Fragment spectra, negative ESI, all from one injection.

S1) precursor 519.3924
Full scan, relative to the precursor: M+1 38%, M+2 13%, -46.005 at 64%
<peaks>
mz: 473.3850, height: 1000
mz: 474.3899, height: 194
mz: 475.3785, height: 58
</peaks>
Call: Tentative composition C28H55O8-. Retention 10.2 min.

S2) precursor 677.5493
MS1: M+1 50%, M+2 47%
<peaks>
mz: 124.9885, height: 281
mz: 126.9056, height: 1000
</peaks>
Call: Reads as inorganic or metal-containing ion. This scan alone may not settle the call. Retention 9.9 min.

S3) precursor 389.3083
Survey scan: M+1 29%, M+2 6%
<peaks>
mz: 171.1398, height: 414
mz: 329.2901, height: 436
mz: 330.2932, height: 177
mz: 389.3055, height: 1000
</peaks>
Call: Tentative composition C25H41O3-. Retention 10.3 min.

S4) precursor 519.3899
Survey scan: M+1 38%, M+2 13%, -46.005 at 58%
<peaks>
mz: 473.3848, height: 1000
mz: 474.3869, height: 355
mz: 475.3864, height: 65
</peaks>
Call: Neutral losses: CH2O2 to 473.3848. Tentative composition C28H55O8-. Retention 9.9 min.

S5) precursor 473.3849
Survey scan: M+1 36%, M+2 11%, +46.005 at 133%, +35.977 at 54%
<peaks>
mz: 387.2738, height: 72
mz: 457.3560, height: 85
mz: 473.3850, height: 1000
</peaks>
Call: Tentative composition C27H53O6-. This scan alone may not settle the call. Retention 10.4 min.

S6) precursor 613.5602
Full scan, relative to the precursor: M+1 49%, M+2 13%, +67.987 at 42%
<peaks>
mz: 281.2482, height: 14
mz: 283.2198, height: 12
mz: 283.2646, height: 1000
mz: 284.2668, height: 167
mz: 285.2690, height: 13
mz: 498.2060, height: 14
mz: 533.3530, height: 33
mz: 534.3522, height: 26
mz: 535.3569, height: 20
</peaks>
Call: Tentative formulas, best first: C38H77O3S-, score 0.10. Retention 9.9 min.

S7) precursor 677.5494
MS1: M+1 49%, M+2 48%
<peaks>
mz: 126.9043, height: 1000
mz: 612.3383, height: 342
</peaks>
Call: Reads as inorganic or metal-containing ion. This scan alone may not settle the call. Retention 10.0 min.

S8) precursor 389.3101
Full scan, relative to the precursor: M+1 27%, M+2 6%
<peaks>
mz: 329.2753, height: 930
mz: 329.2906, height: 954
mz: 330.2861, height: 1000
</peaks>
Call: Tentative composition C22H45O3S-. Another ion of the same compound would help confirm this. Some main peaks are unassigned, so the spectrum may be mixed. Retention 9.9 min.

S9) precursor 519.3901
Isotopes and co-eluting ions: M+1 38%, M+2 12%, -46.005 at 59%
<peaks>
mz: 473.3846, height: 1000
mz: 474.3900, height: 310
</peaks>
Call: Neutral losses: CH2O2 to 473.3846. Tentative composition C28H55O8-. Retention 10.1 min.

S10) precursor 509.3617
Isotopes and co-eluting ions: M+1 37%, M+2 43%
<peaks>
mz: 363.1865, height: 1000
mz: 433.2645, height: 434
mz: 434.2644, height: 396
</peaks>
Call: Tentative composition C27H54ClO6-. Another ion of the same compound would help confirm this. Some main peaks are unassigned, so the spectrum may be mixed. Retention 10.4 min.

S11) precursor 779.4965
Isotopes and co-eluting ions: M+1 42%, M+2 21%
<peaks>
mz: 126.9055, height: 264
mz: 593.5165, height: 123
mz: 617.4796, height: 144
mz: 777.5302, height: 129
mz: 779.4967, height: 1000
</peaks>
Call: Tentative composition C40H75O12S-. This scan alone may not settle the call. Retention 9.8 min.

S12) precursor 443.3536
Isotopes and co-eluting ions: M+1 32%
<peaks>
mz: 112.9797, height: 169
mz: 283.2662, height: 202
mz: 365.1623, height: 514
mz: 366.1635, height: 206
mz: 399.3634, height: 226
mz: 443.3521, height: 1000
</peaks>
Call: Neutral losses: CO2 to 399.3634. Composition C29H47O3-; not identified further. Retention 10.4 min.

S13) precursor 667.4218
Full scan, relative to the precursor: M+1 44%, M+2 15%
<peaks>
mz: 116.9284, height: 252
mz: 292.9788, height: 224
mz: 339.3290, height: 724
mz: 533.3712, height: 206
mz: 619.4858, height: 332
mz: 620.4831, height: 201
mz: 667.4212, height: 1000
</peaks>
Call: Tentative composition C40H59O8-. This scan alone may not settle the call. Retention 9.9 min.

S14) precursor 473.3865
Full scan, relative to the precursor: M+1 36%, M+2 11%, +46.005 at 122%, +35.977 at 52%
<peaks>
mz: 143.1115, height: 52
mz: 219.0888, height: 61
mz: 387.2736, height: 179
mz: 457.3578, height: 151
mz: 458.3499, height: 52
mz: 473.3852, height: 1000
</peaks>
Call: Tentative composition C27H53O6-. This scan alone may not settle the call. Retention 10.5 min.

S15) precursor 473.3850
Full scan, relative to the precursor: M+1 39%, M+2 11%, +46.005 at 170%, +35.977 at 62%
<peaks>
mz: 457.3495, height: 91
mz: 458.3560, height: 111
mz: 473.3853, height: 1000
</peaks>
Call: Tentative composition C27H53O6-. Another ion of the same compound would help confirm this. Retention 10.1 min.

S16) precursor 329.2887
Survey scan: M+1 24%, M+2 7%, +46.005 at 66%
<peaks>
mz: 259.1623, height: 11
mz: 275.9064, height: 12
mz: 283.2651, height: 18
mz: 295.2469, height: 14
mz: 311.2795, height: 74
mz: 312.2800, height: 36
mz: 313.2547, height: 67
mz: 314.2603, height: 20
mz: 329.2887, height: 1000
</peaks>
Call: Tentative composition C19H38NO3-. What was isolated is the M+1 isotope of that ion. Retention 10.6 min.

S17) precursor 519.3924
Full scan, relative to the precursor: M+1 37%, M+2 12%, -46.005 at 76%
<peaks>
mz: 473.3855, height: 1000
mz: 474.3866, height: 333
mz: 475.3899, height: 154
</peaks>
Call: Neutral losses: CH2O2 to 473.3855. Tentative composition C28H55O8-. Retention 10.5 min.

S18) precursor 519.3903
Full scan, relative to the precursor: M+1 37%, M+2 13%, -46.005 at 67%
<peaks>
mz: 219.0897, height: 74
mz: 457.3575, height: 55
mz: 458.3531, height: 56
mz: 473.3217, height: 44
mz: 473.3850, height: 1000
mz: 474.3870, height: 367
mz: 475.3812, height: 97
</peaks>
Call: Neutral losses: CH2O2 to 473.3850. Composition C28H55O8-; not identified further. This scan alone may not settle the call. Retention 10.3 min.

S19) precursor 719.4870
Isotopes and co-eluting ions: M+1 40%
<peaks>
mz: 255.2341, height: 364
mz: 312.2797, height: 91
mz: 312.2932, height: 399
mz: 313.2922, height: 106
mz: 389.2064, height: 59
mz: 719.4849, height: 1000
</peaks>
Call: Composition C38H72O10P-; not identified further. This scan alone may not settle the call. Retention 10.1 min.

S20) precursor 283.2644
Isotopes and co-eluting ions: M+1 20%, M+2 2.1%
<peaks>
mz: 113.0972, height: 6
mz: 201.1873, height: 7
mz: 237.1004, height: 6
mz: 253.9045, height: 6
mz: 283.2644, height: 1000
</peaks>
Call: Composition C18H35O2-; not identified further. This scan alone may not settle the call. Retention 9.9 min.

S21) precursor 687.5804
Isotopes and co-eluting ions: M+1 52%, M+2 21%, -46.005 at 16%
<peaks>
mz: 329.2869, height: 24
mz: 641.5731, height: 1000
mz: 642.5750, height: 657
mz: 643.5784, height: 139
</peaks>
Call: Reads as inorganic or metal-containing ion. Retention 10.5 min.

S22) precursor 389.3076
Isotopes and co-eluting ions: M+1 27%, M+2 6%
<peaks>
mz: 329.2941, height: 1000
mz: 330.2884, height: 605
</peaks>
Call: Composition C25H41O3-; not identified further. This scan alone may not settle the call. Some main peaks are unassigned, so the spectrum may be mixed. Retention 9.8 min.

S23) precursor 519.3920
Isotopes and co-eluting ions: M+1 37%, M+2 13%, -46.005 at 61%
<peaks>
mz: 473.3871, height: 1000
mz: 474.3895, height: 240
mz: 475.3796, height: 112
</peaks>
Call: Neutral losses: CH2O2 to 473.3871. Tentative composition C28H55O8-. Retention 10.0 min.

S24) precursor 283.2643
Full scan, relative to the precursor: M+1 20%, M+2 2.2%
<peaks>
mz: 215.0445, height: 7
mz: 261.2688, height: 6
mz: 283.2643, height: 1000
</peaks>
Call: Composition C18H35O2-; not identified further. This scan alone may not settle the call. Retention 9.9 min.

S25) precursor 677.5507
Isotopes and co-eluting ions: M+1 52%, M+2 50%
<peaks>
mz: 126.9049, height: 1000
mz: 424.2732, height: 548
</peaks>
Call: Reads as inorganic or metal-containing ion. This scan alone may not settle the call. Retention 10.0 min.

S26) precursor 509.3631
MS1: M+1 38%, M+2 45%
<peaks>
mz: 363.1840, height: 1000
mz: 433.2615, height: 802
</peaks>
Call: Tentative composition C27H54ClO6-. Another ion of the same compound would help confirm this. Some main peaks are unassigned, so the spectrum may be mixed. Retention 10.6 min.

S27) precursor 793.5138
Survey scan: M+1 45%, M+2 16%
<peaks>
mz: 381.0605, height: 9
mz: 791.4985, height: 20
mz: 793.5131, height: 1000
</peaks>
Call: Composition C41H77O12S-; not identified further. This scan alone may not settle the call. Retention 10.0 min.

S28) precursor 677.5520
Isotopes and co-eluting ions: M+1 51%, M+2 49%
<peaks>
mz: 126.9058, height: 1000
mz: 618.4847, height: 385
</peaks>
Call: Tentative composition C39H78ClO6-. Another ion of the same compound would help confirm this. Some main peaks are unassigned, so the spectrum may be mixed. Retention 10.2 min.

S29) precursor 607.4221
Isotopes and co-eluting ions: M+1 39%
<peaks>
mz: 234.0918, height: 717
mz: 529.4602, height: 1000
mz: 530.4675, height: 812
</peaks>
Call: Tentative composition C35H59O8-. This scan alone may not settle the call. Some main peaks are unassigned, so the spectrum may be mixed. Retention 10.4 min.

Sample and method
Sample origin: Asparagopsis taxiformis
MS platform: Bruker timsTOF
Time: Winter
Sampling year: 2021
Material: gametophyte thalli
This injection: fractiontype: I'
Data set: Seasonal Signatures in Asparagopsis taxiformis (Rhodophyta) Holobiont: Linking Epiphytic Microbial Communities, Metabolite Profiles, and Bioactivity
